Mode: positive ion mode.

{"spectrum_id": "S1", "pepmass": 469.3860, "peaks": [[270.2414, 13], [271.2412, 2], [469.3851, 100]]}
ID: The ion is C26H54NaO5+. This ion alone may not settle the call. Eluted at 11.4 min.

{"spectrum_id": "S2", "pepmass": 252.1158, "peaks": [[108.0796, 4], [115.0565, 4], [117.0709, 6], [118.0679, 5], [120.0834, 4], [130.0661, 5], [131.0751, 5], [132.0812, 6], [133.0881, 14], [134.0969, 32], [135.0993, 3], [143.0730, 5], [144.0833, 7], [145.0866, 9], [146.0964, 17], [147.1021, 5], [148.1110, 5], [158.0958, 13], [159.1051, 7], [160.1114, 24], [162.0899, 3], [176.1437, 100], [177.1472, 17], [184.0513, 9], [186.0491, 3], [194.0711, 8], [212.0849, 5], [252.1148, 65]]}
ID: Tentative formulas, best first: C12H18N3OS+ 0.27. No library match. Eluted at 14.2 min.

{"spectrum_id": "S3", "pepmass": 247.1665, "peaks": [[107.0603, 12, "C6H7N2+ (C6H12N4 lost)"], [108.0651, 2], [124.0877, 100, "C6H10N3+ (C6H9N3 lost)"], [125.0905, 12], [148.0870, 35, "C8H10N3+ (C4H9N3 lost)"], [149.0886, 4], [165.1131, 20, "C8H13N4+ (C4H6N2 lost)"], [166.1183, 3], [189.1131, 7, "C10H13N4+ (C2H6N2 lost)"], [190.1136, 2]]}
ID: Best ion formula, uncertain: C12H19N6+. Estimated probability 0.74. Eluted at 14.2 min.

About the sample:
Species named by the depositors: Homo sapiens
MS platform: maXis
Sample: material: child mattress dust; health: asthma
Data set: Mattress Dust
